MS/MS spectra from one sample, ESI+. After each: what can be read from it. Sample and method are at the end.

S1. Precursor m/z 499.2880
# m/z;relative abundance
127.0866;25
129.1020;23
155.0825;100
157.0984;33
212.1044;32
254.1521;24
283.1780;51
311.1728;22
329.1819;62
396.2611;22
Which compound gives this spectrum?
Tentatively CC(NC(=O)C(NC(=O)CNC(=O)C1CCCN1C(=O)C(N)C(C)C)C(C)C)C(=O)NCC(=O)O or a related isomer (C22H38N6O7, [M+H]+). Class: Polypeptides. Estimated probability 0.51. Retention time: 2.6 min.
Fragment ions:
  396.2611 C19H34N5O4+
  311.1728 C14H23N4O4+
  254.1521 C12H20N3O3+
  212.1044 C9H14N3O3+
  157.0984 C7H13N2O2+
  155.0825 C7H11N2O2+
  129.1020 C6H13N2O+
  127.0866 C6H11N2O+

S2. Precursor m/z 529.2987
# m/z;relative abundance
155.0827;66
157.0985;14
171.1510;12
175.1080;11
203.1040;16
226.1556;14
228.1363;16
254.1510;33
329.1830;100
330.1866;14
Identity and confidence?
No confident match or formula. Retention time: 2.6 min.

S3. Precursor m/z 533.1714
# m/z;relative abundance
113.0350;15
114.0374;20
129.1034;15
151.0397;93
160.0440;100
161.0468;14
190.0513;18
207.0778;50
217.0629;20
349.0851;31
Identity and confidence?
C24H29N4O8S+; most likely C24H28N4O8S as [M+H]+. No structure assigned. Estimated probability 0.78. Retention time: 2.7 min.
Possible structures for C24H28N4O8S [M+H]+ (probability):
  CC1(C)SC(C(NC(=O)C(N)c2ccc(O)cc2)C(=O)NC(C(=O)O)c2ccc(O)cc2)NC1C(=O)O (in silico), p=0.21
  none of these, p=0.79
Fragment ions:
  207.0778 C10H11N2O3+
  190.0513 C10H8NO3+
  160.0440 C6H10NO2S+
  151.0397 C8H7O3+
  129.1034 C6H13N2O+
  114.0374 C5H8NS+
  113.0350 C4H5N2O2+

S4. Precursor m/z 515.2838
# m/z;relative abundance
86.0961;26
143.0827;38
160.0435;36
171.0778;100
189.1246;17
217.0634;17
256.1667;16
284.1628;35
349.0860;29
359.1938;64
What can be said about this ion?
By mass alone: 86.0961 C5H12N+. Retention time: 2.8 min.

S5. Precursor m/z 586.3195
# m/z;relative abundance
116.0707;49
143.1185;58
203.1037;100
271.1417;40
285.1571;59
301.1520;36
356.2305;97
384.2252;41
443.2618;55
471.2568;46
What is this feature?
C25H44N7O9+; most likely C25H43N7O9 as [M+H]+. No structure assigned. Estimated probability 0.76. Retention time: 2.8 min.
Fragment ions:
  143.1185 C7H15N2O+
  116.0707 C5H10NO2+

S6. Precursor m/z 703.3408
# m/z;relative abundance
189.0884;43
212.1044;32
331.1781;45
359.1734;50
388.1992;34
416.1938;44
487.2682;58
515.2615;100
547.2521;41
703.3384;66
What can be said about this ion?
Unknown. Retention time: 2.8 min.

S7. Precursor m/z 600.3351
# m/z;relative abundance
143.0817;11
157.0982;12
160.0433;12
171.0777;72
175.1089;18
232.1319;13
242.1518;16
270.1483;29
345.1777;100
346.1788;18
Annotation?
C26H46N7O9+; most likely C26H45N7O9 as [M+H]+. No structure assigned. Estimated probability 0.76. Retention time: 2.9 min.
Fragment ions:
  242.1518 C11H20N3O3+
  175.1089 C7H15N2O3+
  171.0777 C7H11N2O3+
  157.0982 C7H13N2O2+
  143.0817 C6H11N2O2+

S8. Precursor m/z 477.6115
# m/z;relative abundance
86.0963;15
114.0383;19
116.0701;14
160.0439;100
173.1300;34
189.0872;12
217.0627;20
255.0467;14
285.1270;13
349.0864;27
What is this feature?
By mass alone: 116.0701 C5H10NO2+, 86.0963 C5H12N+. Retention time: 2.9 min.

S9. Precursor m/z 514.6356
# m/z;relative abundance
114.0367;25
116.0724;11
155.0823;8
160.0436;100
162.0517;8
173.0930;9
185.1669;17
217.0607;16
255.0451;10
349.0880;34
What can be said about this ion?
By mass alone: 116.0724 C5H10NO2+. Retention time: 2.9 min.

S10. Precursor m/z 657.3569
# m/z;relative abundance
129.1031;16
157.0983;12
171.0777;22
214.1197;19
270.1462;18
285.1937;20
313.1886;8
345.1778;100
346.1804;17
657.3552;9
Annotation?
Best ion formula, uncertain: C28H49N8O10+. Estimated probability 0.66. Retention time: 2.9 min.
Fragment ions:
  657.3552 C28H49N8O10+ (precursor)
  285.1937 C13H25N4O3+
  214.1197 C9H16N3O3+
  171.0777 C7H11N2O3+
  157.0983 C7H13N2O2+
  129.1031 C6H13N2O+

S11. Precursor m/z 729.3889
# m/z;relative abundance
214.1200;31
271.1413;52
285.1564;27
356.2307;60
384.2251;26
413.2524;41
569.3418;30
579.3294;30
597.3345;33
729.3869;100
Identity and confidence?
No confident match or formula. Retention time: 2.9 min.

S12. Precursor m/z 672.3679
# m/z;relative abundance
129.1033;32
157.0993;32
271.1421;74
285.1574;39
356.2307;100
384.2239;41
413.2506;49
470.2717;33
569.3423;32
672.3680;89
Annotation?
Tentative formulas, best first: C39H50N3O7+ (score 0.13, explains 100%). Retention time: 2.9 min.

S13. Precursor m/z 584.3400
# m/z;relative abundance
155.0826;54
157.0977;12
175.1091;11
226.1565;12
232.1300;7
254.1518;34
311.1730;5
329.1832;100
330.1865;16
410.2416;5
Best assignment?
C26H46N7O8+; most likely C26H45N7O8 as [M+H]+. No structure assigned. Class: Polypeptides. Estimated probability 0.89. Retention time: 3.0 min.
Possible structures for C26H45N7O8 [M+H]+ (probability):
  CC(C)C(NC(=O)CNC(=O)C1CCCN1C(=O)C(NC(=O)C(NC(=O)CN)C(C)C)C(C)C)C(=O)NCC(=O)O (in silico), p=0.15
  none of these, p=0.85
Fragment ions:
  329.1832 C14H25N4O5+
  254.1518 C12H20N3O3+
  226.1565 C11H20N3O2+
  175.1091 C7H15N2O3+
  157.0977 C7H13N2O2+
  155.0826 C7H11N2O2+

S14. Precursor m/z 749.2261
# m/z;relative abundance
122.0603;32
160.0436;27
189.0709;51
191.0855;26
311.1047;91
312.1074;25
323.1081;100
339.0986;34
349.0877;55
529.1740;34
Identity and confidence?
C32H41N6O11S2+; most likely C32H40N6O11S2 as [M+H]+. No structure assigned. Estimated probability 0.89. Retention time: 3.0 min.
Possible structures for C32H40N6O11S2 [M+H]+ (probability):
  CC1(C)SC(C(NC(=O)C(NC(=O)C(NC(=O)C(N)c2ccc(O)cc2)C2NC(C(=O)O)C(C)(C)S2)c2ccc(O)cc2)C(=O)O)NC1C(=O)O, p=0.35
  CC1(C)SC(CNC(=O)C(NC(=O)C(NC(=O)C(NC(=O)O)c2ccc(O)cc2)C2NC(C(=O)O)C(C)(C)S2)c2ccc(O)cc2)NC1C(=O)O (in silico), p=0.06
  CC1(C)SC(CN(C(=O)O)C(=O)C(NC(=O)C(NC(=O)C(N)c2ccc(O)cc2)C2NC(C(=O)O)C(C)(C)S2)c2ccc(O)cc2)NC1C(=O)O (in silico), p=0.03
  none of these, p=0.56
Fragment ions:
  160.0436 C6H10NO2S+
  122.0603 C7H8NO+

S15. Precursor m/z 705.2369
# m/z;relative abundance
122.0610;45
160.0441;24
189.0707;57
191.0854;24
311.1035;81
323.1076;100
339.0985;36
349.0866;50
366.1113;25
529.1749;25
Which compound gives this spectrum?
Tentatively CC1(C)SC(CNC(=O)C(NC(=O)C(NC(=O)C(N)c2ccc(O)cc2)C2NC(C(=O)O)C(C)(C)S2)c2ccc(O)cc2)NC1C(=O)O or a related isomer (C31H40N6O9S2, [M+H]+). Class: Carboxylic acids and derivatives. Estimated probability 0.52. Retention time: 3.0 min.
Possible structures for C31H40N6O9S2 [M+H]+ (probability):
  CC1(C)SC(CNC(=O)C(NC(=O)C(NC(=O)C(N)c2ccc(O)cc2)C2NC(C(=O)O)C(C)(C)S2)c2ccc(O)cc2)NC1C(=O)O, p=0.39
  none of these, p=0.61
Fragment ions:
  160.0441 C6H10NO2S+
  122.0610 C7H8NO+

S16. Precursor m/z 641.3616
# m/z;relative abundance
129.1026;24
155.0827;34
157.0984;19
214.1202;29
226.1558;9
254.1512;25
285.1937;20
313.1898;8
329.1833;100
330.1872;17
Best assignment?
Tentatively CC(C)C(NC(=O)CN)C(=O)NCC(=O)NC(C(=O)N1CCCC1C(=O)NCC(=O)NC(C(=O)NCC(=O)O)C(C)C)C(C)C or a related isomer (C28H48N8O9, [M+H]+). Class: Polypeptides. Estimated probability 0.60. Retention time: 3.1 min.
Possible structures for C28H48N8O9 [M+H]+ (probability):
  CC(C)C(NC(=O)CN)C(=O)NCC(=O)NC(C(=O)N1CCCC1C(=O)NCC(=O)NC(C(=O)NCC(=O)O)C(C)C)C(C)C, p=0.60
  none of these, p=0.40
Fragment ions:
  285.1937 C13H25N4O3+
  254.1512 C12H20N3O3+
  226.1558 C11H20N3O2+
  214.1202 C9H16N3O3+
  157.0984 C7H13N2O2+
  155.0827 C7H11N2O2+
  129.1026 C6H13N2O+

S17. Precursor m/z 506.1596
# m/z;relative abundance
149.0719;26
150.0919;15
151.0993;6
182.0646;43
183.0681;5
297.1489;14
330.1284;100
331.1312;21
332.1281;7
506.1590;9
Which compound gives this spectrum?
C23H28N3O8S+; most likely C23H27N3O8S as [M+H]+. No structure assigned. Class: Benzimidazoles. Estimated probability 0.77. Retention time: 3.1 min.
Fragment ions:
  506.1590 C23H28N3O8S+ (precursor)
  330.1284 C17H20N3O2S+
  182.0646 C9H12NOS+
  150.0919 C9H12NO+
  149.0719 C8H9N2O+

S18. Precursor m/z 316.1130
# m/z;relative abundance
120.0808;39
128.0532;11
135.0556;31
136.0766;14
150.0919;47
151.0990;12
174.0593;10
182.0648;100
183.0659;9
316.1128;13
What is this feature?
Likely 5-O-Desmethyl Omeprazole Sulfide, COc1c(C)cnc(CSc2nc3ccc(O)cc3[nH]2)c1C (C16H17N3O2S, [M+H]+). Class: Benzimidazoles. Estimated probability 0.75. Retention time: 3.1 min.
Possible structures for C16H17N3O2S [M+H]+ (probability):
  5-O-Desmethyl Omeprazole Sulfide, COc1c(C)cnc(CSc2nc3ccc(O)cc3[nH]2)c1C, p=0.75
  none of these, p=0.25
Fragment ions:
  316.1128 C16H18N3O2S+ (precursor)
  182.0648 C9H12NOS+ (piece *SCc1ncc(C)c(OC)c1C)
  174.0593 C7H12NO2S+
  150.0919 C9H12NO+ (piece *Cc1ncc(C)c(OC)c1C)
  136.0766 C8H10NO+ (piece *c1ncc(C)c(OC)c1C)
  135.0556 C7H7N2O+ (piece *c1nc2ccc(O)cc2[nH]1)
  128.0532 C6H10NS+
  120.0808 C8H10N+

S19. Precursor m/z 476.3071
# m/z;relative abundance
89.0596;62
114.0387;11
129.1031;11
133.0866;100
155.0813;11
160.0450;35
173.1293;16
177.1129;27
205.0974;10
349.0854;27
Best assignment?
Likely decaethylene glycol, OCCOCCOCCOCCOCCOCCOCCOCCOCCOCCO (C20H42O11, [M+NH4]+). This scan alone may not settle the call. Estimated probability 0.75. Retention time: 3.1 min.
Possible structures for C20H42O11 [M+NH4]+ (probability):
  decaethylene glycol, OCCOCCOCCOCCOCCOCCOCCOCCOCCOCCO, p=0.75
  none of these, p=0.25
Fragment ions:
  177.1129 C8H17O4+ (piece *CCOCCOCCOCCO)
  133.0866 C6H13O3+ (piece *CCOCCOCCO)
  89.0596 C4H9O2+ (piece *CCOCCO)

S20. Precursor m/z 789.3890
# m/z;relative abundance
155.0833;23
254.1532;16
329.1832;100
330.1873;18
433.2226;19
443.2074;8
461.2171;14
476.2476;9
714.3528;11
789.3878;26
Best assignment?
Neutral losses: C2H5NO2 to 714.3528. Retention time: 3.2 min.

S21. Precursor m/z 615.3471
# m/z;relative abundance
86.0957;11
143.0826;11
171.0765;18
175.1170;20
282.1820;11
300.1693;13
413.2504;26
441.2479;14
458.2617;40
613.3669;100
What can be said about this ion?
By mass alone: 86.0957 C5H12N+. Retention time: 3.2 min.

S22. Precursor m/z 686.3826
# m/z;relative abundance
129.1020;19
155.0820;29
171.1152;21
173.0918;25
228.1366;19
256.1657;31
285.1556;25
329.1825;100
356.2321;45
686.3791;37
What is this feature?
Unassigned. Retention time: 3.2 min.

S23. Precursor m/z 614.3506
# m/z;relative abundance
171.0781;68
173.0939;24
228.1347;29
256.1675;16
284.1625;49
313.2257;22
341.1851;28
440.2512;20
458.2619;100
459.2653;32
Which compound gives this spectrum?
No annotation. Retention time: 3.2 min.

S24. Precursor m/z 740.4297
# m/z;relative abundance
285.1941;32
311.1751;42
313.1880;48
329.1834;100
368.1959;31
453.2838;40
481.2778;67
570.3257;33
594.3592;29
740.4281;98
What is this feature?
Unknown. Retention time: 3.3 min.

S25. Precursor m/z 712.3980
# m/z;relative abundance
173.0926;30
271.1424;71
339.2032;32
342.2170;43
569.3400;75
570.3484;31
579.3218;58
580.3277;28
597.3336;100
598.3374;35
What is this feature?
No confident match or formula. Retention time: 3.3 min.

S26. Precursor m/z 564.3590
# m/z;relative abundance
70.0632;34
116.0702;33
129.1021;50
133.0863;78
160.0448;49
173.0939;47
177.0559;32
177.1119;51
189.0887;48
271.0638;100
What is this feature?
Ion formula C24H54NO13+; adduct and structure open. This scan alone may not settle the call. Retention time: 3.3 min.

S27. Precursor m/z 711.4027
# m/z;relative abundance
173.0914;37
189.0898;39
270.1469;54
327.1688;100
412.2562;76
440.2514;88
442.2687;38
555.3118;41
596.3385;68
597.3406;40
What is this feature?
Unassigned. Retention time: 3.3 min.

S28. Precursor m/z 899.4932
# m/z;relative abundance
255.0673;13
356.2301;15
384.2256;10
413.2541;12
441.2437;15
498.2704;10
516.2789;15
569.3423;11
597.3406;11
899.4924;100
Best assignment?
No confident match or formula. Retention time: 3.4 min.

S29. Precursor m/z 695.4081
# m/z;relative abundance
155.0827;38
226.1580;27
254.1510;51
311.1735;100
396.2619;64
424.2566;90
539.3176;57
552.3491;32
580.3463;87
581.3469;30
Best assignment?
Best ion formula, uncertain: C32H55N8O9+. Estimated probability 0.51. Retention time: 3.4 min.
Fragment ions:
  552.3491 C26H46N7O6+
  254.1510 C12H20N3O3+
  155.0827 C7H11N2O2+

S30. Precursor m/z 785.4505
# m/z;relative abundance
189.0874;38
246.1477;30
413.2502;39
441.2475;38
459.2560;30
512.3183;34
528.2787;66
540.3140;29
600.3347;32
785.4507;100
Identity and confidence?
Unassigned. Retention time: 3.5 min.

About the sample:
Species: Acinonyx jubatus
Instrument: maXis
Treatment: beef-only diet
Extract: 50% methanol
Method: C18 UHPLC, maXis Q-TOF, positive mode
Material: feces
Title: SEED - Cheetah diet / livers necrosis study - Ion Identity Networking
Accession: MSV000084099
